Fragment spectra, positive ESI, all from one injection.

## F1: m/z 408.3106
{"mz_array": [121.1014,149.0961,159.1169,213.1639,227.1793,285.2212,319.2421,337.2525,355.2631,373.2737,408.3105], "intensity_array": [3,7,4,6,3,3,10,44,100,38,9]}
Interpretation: [M+NH4]+ of C24H38O4; probably 7alpha-hydroxy-3-oxo-5beta-cholan-24-oate, CC(CCC(=O)O)C1CCC2C3C(O)CC4CC(=O)CCC4(C)C3CCC12C or a near isomer. Class: Steroids and steroid derivatives. Estimated probability 0.82. RT = 7.7 min.
Peak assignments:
  149.0961 C10H13O+
  213.1639 C16H21+ (C8H21NO4 lost)
  319.2421 C24H31+ (H11NO4 lost)
  337.2525 C24H33O+ (H9NO3 lost)
  355.2631 C24H35O2+ (2 H2O + NH3 lost)
  373.2737 C24H37O3+ (H2O + NH3 lost)
  408.3105 C24H42NO4+ precursor
Structure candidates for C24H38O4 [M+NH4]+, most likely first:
  0.28 12alpha-hydroxy-3-oxo-5beta-cholan-24-oate, CC(CCC(=O)O)C1CCC2C3CCC4CC(=O)CCC4(C)C3CC(O)C12C
  0.21 7alpha-hydroxy-3-oxo-5beta-cholan-24-oate, CC(CCC(=O)O)C1CCC2C3C(O)CC4CC(=O)CCC4(C)C3CCC12C
  0.03 CC(CCC(=O)O)C1CCC2C3CC(=O)C4CC(O)CCC4(C)C3CCC12C
  0.48 other

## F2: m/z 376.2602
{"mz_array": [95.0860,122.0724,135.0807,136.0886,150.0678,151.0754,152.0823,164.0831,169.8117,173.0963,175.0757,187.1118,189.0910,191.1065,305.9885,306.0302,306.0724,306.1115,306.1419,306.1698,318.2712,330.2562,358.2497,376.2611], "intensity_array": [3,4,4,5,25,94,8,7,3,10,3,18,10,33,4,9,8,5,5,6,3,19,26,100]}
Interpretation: Best ion formula, uncertain: C21H34N3O3+. Estimated probability 0.74. RT = 8.0 min.
Peak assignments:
  150.0678 C9H10O2+•
  151.0754 C9H11O2+
  152.0823 C7H10N3O+
  164.0831 C8H10N3O+
  173.0963 C12H13O+
  187.1118 C13H15O+ (C8H19N3O2 lost)
  189.0910 C12H13O2+ (C9H21N3O lost)
  191.1065 C12H15O2+ (C9H19N3O lost)
  330.2562 C20H32N3O+ (CH2O2 lost)
  358.2497 C21H32N3O2+ (H2O lost)
  376.2611 C21H34N3O3+ precursor

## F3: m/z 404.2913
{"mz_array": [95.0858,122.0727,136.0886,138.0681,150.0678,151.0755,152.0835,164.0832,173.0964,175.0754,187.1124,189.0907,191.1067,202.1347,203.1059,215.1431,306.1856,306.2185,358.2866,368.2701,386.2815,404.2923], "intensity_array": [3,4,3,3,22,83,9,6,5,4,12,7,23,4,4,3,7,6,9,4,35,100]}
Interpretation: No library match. Ranked ion formulas (unconfirmed): C23H38N3O3+ 0.84. The first would be C23H37N3O3 as [M+H]+. Under C23H38N3O3+: assigned ions: 386.2815 C23H36N3O2+, 368.2701 C23H34N3O+, 358.2866 C22H36N3O+, 306.2185 C17H28N3O2+, 202.1347 C12H16N3+, 191.1067 C12H15O2+, 189.0907 C12H13O2+, 187.1124 C13H15O+, 175.0754 C11H11O2+, 173.0964 C12H13O+, 151.0755 C9H11O2+. Precursor loses H2O to 386.2815, CH2O2 to 358.2866. RT = 8.2 min

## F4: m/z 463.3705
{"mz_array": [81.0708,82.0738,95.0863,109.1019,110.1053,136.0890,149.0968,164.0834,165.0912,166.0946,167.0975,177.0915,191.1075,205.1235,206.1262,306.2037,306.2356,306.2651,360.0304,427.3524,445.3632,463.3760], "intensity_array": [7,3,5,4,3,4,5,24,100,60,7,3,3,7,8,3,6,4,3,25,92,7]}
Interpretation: Best ion formula, uncertain: C29H49O4+. The selected precursor is its M+2 isotope peak. RT = 8.5 min

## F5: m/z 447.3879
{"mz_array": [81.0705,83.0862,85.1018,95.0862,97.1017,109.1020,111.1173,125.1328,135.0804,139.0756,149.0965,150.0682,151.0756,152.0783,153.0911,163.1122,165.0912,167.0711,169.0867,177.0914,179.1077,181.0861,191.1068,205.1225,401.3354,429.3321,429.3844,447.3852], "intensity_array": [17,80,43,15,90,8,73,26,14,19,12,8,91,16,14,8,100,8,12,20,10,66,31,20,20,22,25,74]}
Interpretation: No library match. Formula: undetermined. RT = 8.6 min

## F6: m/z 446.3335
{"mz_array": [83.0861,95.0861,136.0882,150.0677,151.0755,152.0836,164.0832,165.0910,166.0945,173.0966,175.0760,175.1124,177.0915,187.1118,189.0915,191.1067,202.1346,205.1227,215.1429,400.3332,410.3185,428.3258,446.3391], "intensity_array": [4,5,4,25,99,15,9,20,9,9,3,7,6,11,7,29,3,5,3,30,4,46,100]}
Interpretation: Best ion formula, uncertain: C28H45O4+. The selected precursor is its M+1 isotope peak. Estimated probability 0.51. RT = 8.7 min

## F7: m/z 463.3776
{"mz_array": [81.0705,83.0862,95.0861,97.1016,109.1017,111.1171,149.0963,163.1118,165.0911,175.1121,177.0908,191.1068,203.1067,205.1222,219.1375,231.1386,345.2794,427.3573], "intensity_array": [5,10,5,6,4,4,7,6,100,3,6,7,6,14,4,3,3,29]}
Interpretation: [M+H]+ of C29H50O4; a weak lead is Cc1c(C)c2c(c(C)c1O)CCC(C)(CCCC(C)CCCC(C)(O)CCCC(C)(C)O)O2 or something close to it. Class: Prenol lipids. Estimated probability 0.51. RT = 8.7 min.
Peak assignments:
  81.0705 C6H9+
  83.0862 C6H11+
  95.0861 C7H11+
  97.1016 C7H13+
  109.1017 C8H13+
  111.1171 C8H15+
  149.0963 C10H13O+
  163.1118 C11H15O+
  165.0911 C10H13O2+
  177.0908 C11H13O2+
  191.1068 C12H15O2+
  203.1067 C13H15O2+
  205.1222 C13H17O2+
  219.1375 C14H19O2+
  427.3573 C29H47O2+ (2 H2O lost)
Structure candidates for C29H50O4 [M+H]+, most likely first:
  0.15 Cc1c(C)c2c(c(C)c1O)CCC(C)(CCCC(C)CCCC(C)(O)CCCC(C)(C)O)O2
  0.05 Cc1c(C)c2c(c(C)c1O)CCC(C)(CCCC(C)CC(O)CC(C)CCCC(C)(C)O)O2
  0.80 other

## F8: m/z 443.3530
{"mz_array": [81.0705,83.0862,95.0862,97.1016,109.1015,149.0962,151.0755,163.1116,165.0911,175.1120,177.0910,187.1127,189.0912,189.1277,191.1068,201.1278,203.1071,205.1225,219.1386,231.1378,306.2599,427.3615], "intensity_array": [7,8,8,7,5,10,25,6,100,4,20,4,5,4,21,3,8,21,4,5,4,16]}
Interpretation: Best ion formula, uncertain: C29H47O3+. Estimated probability 0.89. RT = 8.7 min.
Peak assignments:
  81.0705 C6H9+
  83.0862 C6H11+
  95.0862 C7H11+
  97.1016 C7H13+
  109.1015 C8H13+
  149.0962 C10H13O+
  151.0755 C9H11O2+
  163.1116 C11H15O+
  165.0911 C10H13O2+
  175.1120 C12H15O+
  177.0910 C11H13O2+
  187.1127 C13H15O+
  189.0912 C12H13O2+
  191.1068 C12H15O2+
  203.1071 C13H15O2+
  205.1225 C13H17O2+
  231.1378 C15H19O2+

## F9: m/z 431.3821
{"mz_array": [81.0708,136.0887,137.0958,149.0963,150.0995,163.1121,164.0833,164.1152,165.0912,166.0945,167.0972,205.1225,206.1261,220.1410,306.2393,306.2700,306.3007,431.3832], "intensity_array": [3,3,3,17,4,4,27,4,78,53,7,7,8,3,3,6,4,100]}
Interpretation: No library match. Ranked ion formulas (unconfirmed): C24H51N2O4+ 0.17. RT = 8.7 min

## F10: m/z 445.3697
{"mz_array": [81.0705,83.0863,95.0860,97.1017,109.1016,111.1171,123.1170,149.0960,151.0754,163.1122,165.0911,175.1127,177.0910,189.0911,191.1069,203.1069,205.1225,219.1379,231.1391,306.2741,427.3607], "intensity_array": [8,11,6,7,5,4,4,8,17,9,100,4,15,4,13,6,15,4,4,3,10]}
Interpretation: Best ion formula, uncertain: C29H49O3+. This scan alone may not settle the call. Estimated probability 0.73. RT = 8.7 min.
Peak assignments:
  81.0705 C6H9+
  83.0863 C6H11+
  95.0860 C7H11+
  97.1017 C7H13+
  109.1016 C8H13+
  123.1170 C9H15+
  149.0960 C10H13O+
  151.0754 C9H11O2+
  163.1122 C11H15O+
  165.0911 C10H13O2+
  175.1127 C12H15O+
  177.0910 C11H13O2+
  189.0911 C12H13O2+
  191.1069 C12H15O2+
  203.1069 C13H15O2+
  205.1225 C13H17O2+
  219.1379 C14H19O2+
Structure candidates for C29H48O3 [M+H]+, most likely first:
  0.06 Cc1c(C)c2c(c(C)c1O)CC(=O)C(C)(CCCC(C)CCCC(C)CCCC(C)C)O2
  0.04 Cc1c(C)c2c(c(C)c1O)CCC(C)(CCCC(C)CCCC(C)CCCC1(C)CO1)O2 (in silico)
  0.90 other

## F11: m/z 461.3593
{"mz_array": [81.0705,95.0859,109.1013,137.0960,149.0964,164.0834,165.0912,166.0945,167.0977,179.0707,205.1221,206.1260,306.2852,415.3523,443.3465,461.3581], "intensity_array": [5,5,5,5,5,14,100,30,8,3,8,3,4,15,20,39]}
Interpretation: Best ion formula, uncertain: C29H49O4+. Class: Prenol lipids. Estimated probability 0.69. RT = 8.9 min.
Peak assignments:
  81.0705 C6H9+
  95.0859 C7H11+
  109.1013 C8H13+
  137.0960 C9H13O+
  149.0964 C10H13O+
  164.0834 C10H12O2+•
  165.0912 C10H13O2+
  205.1221 C13H17O2+
Structure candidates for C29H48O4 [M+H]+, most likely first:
  0.30 13'-carboxy-alpha-tocopherol, Cc1c(C)c2c(c(C)c1O)CCC(C)(CCCC(C)CCCC(C)CCCC(C)C(=O)O)O2
  0.70 other

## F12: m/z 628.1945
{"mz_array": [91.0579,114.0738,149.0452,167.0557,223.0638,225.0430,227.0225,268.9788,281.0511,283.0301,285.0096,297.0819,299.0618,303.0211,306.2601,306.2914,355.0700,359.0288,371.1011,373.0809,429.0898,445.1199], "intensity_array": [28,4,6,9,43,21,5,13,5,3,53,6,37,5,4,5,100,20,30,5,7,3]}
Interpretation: Likely siloxane background ion. Estimated probability 0.95. RT = 8.9 min

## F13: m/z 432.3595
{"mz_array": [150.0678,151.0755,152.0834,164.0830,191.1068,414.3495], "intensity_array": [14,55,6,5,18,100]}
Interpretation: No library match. Ranked ion formulas (unconfirmed): C26H46N3O2+ 0.75. The first would be C26H45N3O2 as [M+H]+. Under C26H46N3O2+: main product ions: 414.3495 C26H44N3O+, 191.1068 C12H15O2+, 164.0830 C8H10N3O+, 151.0755 C9H11O2+. Precursor loses H2O to 414.3495. RT = 8.9 min

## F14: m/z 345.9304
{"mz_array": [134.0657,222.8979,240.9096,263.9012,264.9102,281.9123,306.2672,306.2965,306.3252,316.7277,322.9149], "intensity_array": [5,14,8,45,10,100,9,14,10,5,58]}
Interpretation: Likely inorganic or metal-containing ion. Estimated probability 0.80. RT = 9.0 min

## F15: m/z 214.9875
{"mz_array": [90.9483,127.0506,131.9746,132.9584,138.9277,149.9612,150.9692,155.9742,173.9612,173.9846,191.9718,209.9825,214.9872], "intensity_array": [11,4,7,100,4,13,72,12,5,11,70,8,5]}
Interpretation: Likely inorganic or metal-containing ion. Estimated probability 0.80. RT = 10.8 min

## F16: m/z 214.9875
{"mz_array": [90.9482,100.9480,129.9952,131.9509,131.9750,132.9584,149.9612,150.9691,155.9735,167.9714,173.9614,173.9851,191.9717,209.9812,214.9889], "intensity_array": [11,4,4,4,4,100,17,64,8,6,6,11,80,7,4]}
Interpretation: Likely inorganic or metal-containing ion. Estimated probability 0.80. RT = 11.2 min

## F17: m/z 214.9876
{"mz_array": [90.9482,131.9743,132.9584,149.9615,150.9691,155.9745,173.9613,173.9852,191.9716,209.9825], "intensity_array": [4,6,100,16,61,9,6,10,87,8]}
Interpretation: Likely inorganic or metal-containing ion. Estimated probability 0.80. RT = 11.6 min

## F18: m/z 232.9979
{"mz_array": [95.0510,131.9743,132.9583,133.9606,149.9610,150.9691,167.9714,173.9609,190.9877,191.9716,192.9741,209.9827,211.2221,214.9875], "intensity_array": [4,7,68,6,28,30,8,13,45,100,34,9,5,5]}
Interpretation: Likely inorganic or metal-containing ion. Estimated probability 0.80. RT = 11.8 min

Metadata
Sample origin: Mus musculus
Mass spectrometer: Q Exactive
Material: feces
Extract: methanol-water (4:1)
Health: healthy
Method: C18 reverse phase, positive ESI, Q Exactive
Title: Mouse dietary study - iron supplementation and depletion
Keywords: Dietary study, iron, metals
